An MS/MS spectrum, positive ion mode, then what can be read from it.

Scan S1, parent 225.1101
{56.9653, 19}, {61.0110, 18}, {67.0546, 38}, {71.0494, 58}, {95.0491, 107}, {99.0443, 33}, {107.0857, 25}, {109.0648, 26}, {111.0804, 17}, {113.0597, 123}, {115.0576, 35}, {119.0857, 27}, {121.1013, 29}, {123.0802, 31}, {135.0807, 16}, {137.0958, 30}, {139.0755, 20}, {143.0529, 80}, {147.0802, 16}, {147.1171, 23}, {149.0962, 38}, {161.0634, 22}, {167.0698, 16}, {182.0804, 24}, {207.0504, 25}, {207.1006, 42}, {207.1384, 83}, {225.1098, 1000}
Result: The ion at 113.0597 would be the monomer if this is a proton-bound dimer. Mass differences fit H2O to 207.1006. By mass alone: 147.0802 C10H11O+, 137.0958 C9H13O+, 123.0802 C8H11O+, 113.0597 C6H9O2+, 111.0804 C7H11O+, 99.0443 C5H7O2+, 71.0494 C4H7O+, 67.0546 C5H7+. Retention 1.7 min.

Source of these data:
Sample origin: Homo sapiens
Acquired on: Q Exactive
Material: skin swab
Treatment: bacteriophage therapy with antibiotics
Clinical group: Staphylococcus aureus device infection
Method: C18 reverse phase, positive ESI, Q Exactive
Extract: ethanol-water (1:1)
Time: day 22
Data set: Bacteriophage
